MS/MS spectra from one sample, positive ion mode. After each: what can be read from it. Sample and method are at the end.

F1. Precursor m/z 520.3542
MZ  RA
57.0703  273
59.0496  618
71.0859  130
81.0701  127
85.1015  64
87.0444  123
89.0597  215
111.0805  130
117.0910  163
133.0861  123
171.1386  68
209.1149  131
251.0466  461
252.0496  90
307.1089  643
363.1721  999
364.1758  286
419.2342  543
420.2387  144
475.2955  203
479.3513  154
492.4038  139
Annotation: Mass differences fit C2H7N to 475.2955. Best ion formula, uncertain: C30H51NO4P+. A better scan would help confirm this. (p = 0.73). Retention 336 s.
Candidates for C30H47O4P [M+NH4]+, with the chance of each: bis(2,4-ditert-butylphenyl) ethyl phosphate, CCOP(=O)(Oc1ccc(C(C)(C)C)cc1C(C)(C)C)Oc1ccc(C(C)(C)C)cc1C(C)(C)C (28%) | none of these (72%)

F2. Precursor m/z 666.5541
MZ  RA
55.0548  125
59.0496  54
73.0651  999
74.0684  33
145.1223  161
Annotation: Small ions: 59.0496 C3H7O+, 55.0548 C4H7+. Ranked ion formulas (unconfirmed): C36H76NO9+ (score 0.24, explains 84%). Retention 332 s.

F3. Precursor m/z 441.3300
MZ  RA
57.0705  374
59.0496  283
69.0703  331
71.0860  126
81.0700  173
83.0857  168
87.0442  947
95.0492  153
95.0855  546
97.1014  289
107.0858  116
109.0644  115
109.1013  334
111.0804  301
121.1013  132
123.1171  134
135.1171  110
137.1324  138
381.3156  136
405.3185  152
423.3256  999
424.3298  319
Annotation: Small ions: 109.1013 C8H13+, 97.1014 C7H13+, 95.0855 C7H11+, 87.0442 C4H7O2+, 81.0700 C6H9+, 69.0703 C5H9+, 59.0496 C3H7O+, 57.0705 C4H9+. Retention 333 s.

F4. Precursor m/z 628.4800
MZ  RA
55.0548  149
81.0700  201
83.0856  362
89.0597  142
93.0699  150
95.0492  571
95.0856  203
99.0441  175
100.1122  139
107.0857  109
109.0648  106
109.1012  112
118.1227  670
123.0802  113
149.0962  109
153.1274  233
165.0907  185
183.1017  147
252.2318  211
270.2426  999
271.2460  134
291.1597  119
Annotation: Best ion formula, uncertain: C35H66NO8+. (p = 0.51). Retention 339 s.

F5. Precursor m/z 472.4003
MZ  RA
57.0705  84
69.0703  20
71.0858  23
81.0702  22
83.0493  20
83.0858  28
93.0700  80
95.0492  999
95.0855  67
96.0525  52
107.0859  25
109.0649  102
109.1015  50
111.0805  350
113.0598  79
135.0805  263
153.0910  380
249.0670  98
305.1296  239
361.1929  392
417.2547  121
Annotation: Assigned ions: 153.0910 C9H13O2+, 135.0805 C9H11O+, 111.0805 C7H11O+, 95.0492 C6H7O+. Best ion formula, uncertain: C27H54NO5+. (p = 0.51). Retention 339 s.

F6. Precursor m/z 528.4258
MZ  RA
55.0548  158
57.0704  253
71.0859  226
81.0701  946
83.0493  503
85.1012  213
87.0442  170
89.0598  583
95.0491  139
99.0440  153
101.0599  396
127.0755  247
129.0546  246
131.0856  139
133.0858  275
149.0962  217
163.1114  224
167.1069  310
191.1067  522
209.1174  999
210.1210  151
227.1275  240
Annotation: C30H58NO6+; most likely C30H54O6 as [M+NH4]+. No structure assigned. (p = 0.82). Retention 341 s.

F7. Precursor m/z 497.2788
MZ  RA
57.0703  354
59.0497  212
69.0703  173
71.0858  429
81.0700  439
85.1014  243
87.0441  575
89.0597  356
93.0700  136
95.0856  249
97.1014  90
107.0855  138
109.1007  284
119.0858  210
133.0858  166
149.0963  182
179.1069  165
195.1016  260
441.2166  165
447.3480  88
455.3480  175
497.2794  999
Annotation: Mass differences fit C4H8 to 441.2166. Best ion formula, uncertain: C28H43NaO4P+. This ion alone may not settle the call. (p = 0.64). Retention 336 s.

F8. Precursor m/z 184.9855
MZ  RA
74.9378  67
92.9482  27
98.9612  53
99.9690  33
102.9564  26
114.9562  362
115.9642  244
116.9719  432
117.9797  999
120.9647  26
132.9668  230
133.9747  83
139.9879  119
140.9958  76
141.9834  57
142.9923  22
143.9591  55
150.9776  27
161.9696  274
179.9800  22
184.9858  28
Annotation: Likely inorganic or metal-containing ion. (p = 0.80). Retention 343 s.

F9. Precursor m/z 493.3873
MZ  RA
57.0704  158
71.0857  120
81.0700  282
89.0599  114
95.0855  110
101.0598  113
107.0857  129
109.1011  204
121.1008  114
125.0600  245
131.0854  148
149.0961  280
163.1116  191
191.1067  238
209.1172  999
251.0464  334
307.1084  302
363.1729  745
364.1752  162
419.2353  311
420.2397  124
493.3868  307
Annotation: Best ion formula, uncertain: C30H53O5+. This ion alone may not settle the call. (p = 0.83). Retention 346 s.

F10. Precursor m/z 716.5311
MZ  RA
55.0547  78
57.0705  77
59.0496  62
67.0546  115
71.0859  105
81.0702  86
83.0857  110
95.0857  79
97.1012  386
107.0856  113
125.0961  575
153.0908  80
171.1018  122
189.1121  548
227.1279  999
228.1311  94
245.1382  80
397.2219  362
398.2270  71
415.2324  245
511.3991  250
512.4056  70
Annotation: Best ion formula, uncertain: C39H74NO10+. Retention 346 s.

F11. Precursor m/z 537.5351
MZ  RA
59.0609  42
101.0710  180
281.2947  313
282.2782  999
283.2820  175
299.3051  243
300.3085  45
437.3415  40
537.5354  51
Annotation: Tentatively N-[2-(hexadecanoylamino)ethyl]hexadecanamide, CCCCCCCCCCCCCCCC(=O)NCCNC(=O)CCCCCCCCCCCCCCC or a related isomer (C34H68N2O2, [M+H]+). Likely class: Fatty Acyls. (p = 0.67). Retention 333 s.
Candidates for C34H68N2O2 [M+H]+, with the chance of each: N-[2-(hexadecanoylamino)ethyl]hexadecanamide, CCCCCCCCCCCCCCCC(=O)NCCNC(=O)CCCCCCCCCCCCCCC (67%) | none of these (33%)

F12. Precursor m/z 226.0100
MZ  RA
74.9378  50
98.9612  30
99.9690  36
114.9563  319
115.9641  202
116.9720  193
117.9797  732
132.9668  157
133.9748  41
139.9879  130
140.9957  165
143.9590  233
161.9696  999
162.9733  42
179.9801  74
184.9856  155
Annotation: Likely inorganic or metal-containing ion. (p = 0.80). Retention 344 s.

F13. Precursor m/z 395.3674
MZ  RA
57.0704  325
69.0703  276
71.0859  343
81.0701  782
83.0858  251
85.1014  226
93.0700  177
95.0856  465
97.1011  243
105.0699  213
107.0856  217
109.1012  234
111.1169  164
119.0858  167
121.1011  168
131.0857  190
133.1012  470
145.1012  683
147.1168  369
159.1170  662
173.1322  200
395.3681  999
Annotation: C29H47+; most likely C29H50O2 as [M+H-2H2O]+. No structure assigned. Likely class: Steroids and steroid derivatives. (p = 0.86). Retention 347 s.

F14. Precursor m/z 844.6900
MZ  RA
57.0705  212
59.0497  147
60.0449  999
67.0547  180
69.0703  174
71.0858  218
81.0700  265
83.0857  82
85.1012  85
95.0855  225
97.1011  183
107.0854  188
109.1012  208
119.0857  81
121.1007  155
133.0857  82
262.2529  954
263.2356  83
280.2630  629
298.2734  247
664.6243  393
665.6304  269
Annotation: Mass differences fit C6H12O6 to 664.6243. A weak lead: HexCer 42:1;O4, C48H93NO10, [M+H]+. (p = 0.60). Retention 342 s.

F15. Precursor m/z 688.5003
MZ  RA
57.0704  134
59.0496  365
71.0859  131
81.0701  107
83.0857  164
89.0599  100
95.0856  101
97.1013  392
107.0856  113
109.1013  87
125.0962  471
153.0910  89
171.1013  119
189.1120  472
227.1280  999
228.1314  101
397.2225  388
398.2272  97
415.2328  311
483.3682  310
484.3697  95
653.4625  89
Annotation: Fragment formulas: 227.1280 C12H19O4+, 189.1120 C9H17O4+, 125.0962 C8H13O+, 97.1013 C7H13+. Best ion formula, uncertain: C37H70NO10+. Retention 333 s.

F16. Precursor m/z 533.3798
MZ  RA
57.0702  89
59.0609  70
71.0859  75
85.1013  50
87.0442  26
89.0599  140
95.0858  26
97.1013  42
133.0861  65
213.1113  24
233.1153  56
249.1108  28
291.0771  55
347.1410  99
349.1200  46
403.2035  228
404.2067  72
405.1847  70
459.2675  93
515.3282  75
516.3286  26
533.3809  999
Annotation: Best ion formula, uncertain: C30H54NaO6+. A better scan would help confirm this. Retention 334 s.

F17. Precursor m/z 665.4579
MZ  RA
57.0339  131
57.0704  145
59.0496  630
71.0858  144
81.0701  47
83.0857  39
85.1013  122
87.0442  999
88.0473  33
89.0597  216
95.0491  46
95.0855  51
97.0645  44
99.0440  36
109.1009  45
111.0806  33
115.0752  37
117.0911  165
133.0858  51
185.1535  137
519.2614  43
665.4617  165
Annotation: Best ion formula, uncertain: C36H66NaO9+. Retention 338 s.

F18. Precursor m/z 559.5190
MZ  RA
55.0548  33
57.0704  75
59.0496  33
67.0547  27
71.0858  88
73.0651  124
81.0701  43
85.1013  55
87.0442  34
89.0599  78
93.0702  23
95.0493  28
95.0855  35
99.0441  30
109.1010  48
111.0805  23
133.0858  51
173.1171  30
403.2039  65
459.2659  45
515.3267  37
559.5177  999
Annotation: Tentatively N-[2-(hexadecanoylamino)ethyl]hexadecanamide, CCCCCCCCCCCCCCCC(=O)NCCNC(=O)CCCCCCCCCCCCCCC or a related isomer (C34H68N2O2, [M+Na]+). This ion alone may not settle the call. (p = 0.57). Retention 334 s.

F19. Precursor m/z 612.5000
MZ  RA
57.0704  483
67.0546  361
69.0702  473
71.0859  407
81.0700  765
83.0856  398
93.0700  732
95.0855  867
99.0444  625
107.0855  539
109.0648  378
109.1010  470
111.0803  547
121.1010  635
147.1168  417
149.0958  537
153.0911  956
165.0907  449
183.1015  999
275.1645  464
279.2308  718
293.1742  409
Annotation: Ranked ion formulas (unconfirmed): C39H66NO4+ (score 0.50, explains 100%). The first would be C39H62O4 as [M+NH4]+. Under C39H66NO4+: peaks explained: 183.1015 C10H15O3+, 153.0911 C9H13O2+. Retention 344 s.

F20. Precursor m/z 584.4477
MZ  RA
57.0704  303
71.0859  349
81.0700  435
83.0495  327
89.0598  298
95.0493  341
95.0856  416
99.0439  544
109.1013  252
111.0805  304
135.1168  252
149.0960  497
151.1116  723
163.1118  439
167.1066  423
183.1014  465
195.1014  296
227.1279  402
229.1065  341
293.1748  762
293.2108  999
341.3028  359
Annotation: Fragment formulas: 293.2108 C18H29O3+, 293.1748 C17H25O4+. Best ion formula, uncertain: C33H62NO7+. (p = 0.54). Retention 345 s.

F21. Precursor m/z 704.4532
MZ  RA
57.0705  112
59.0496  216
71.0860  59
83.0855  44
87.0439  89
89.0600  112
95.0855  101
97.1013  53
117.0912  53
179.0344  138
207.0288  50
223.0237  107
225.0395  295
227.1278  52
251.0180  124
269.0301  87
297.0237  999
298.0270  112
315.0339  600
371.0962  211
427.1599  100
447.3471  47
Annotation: Small ions: 97.1013 C7H13+, 95.0855 C7H11+, 89.0600 C4H9O2+, 87.0439 C4H7O2+, 71.0860 C5H11+, 59.0496 C3H7O+, 57.0705 C4H9+. Ranked ion formulas (unconfirmed): C36H67NO10P+ (score 0.10, explains 100%). Retention 339 s.

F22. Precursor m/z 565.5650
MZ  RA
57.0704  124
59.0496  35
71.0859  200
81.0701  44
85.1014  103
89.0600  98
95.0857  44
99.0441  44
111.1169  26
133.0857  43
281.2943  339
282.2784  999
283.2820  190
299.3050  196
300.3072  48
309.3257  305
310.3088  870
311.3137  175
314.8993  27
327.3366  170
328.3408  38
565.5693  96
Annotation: Likely N-[2-(hexadecanoylamino)ethyl]octadecanamide, CCCCCCCCCCCCCCCCCC(=O)NCCNC(=O)CCCCCCCCCCCCCCC or a close isomer (C36H72N2O2, [M+H]+). (p = 0.72). Retention 347 s.
Candidates for C36H72N2O2 [M+H]+, with the chance of each: N-[2-(hexadecanoylamino)ethyl]octadecanamide, CCCCCCCCCCCCCCCCCC(=O)NCCNC(=O)CCCCCCCCCCCCCCC (72%) | none of these (28%)

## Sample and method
Organism: Homo sapiens
MS platform: Q Exactive
Sample: time: day 4; method: C18 reverse phase, positive ESI, Q Exactive; extract: ethanol-water (9:1); material: oral cavity swab
